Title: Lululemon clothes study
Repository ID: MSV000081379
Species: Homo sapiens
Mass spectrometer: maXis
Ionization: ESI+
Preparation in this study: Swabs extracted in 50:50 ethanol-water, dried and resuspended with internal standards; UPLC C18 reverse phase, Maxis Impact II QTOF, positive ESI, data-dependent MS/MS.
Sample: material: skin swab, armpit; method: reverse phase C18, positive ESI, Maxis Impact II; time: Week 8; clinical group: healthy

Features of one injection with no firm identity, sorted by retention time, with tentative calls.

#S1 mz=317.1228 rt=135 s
85.0635:0.12 [C5H9O+] 91.0387:0.12 [C3H7O3+] 102.0915:0.32 106.0482:0.12 123.1200:0.12 137.0615:0.11 [C8H9O2+] 166.0672:0.12 167.0706:0.17 [C9H11O3+] 177.0542:0.12 178.0617:0.29 179.9543:0.13 181.0835:0.12 182.0573:0.79 185.0844:0.13 186.0480:0.19 193.0536:0.12 194.0572:0.76 195.0600:0.14 197.0816:0.49 [C10H13O4+] 198.0838:0.16 208.0714:0.22 209.0472:0.25 209.0795:1.00 [C11H13O4+] 210.0839:0.17 211.0985:0.12 [C11H15O4+] 219.1038:0.20 [C13H15O3+ loss of CH6O5] 220.0719:0.15 221.0805:0.18 [C12H13O4+ loss of C2H8O4] 225.0825:0.16 227.0895:0.59 [C11H15O5+ loss of C3H6O3] 235.0940:0.30 [C13H15O4+ loss of CH6O4] 253.1032:0.16 257.1014:0.13 [C12H17O6+ loss of C2H4O2] 263.0893:0.30 [C14H15O5+ loss of 3 H2O] 281.1021:0.34 [C14H17O6+ loss of 2 H2O] 282.1063:0.12
Interpretation: Ion formula probably C14H21O8+. Possibly formed in the source.

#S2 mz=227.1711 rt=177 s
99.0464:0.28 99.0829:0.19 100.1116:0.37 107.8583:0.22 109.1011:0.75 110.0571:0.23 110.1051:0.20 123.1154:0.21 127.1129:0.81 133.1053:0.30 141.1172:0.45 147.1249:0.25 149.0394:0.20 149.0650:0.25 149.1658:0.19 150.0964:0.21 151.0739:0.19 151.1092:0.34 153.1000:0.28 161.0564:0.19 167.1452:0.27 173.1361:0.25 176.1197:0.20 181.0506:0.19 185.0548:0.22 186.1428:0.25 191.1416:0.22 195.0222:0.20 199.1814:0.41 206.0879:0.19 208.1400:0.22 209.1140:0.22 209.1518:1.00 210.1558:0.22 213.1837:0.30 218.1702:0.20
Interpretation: Low-mass fragments fit 100.1116 C6H14N+. No confident formula. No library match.

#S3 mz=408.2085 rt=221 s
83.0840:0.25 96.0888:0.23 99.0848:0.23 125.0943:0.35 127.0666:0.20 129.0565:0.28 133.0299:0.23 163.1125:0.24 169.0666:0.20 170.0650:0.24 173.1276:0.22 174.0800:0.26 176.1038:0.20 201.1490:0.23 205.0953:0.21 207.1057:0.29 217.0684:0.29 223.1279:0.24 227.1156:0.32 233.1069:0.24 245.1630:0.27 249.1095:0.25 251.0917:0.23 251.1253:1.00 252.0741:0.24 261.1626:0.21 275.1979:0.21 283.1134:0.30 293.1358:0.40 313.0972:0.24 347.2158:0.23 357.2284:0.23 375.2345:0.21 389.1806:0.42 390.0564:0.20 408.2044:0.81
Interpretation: Low-mass fragments fit 83.0840 C6H11+. No confident formula. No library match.

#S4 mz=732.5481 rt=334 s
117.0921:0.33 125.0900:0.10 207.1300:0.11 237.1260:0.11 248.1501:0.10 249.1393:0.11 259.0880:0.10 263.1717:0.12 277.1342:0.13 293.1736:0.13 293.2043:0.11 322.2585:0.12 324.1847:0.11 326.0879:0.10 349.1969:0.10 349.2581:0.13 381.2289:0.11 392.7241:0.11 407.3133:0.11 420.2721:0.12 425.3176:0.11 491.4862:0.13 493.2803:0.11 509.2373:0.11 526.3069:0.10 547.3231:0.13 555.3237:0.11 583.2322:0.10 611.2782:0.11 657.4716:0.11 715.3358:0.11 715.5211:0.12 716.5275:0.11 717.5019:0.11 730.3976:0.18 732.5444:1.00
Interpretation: Ion formula probably C36H78NO13+. Another ion of the same compound would help confirm this.

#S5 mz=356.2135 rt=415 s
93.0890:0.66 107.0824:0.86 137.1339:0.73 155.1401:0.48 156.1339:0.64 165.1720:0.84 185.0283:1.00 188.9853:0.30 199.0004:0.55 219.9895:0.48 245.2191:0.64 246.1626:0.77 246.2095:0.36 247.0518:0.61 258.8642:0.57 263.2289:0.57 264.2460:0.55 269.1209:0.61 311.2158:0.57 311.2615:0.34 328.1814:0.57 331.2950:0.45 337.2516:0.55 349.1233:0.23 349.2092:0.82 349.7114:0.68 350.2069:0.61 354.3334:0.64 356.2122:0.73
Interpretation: Neutral losses: C2H4 to 328.1814. Low-mass fragments fit 137.1339 C10H17+. No confident formula. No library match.
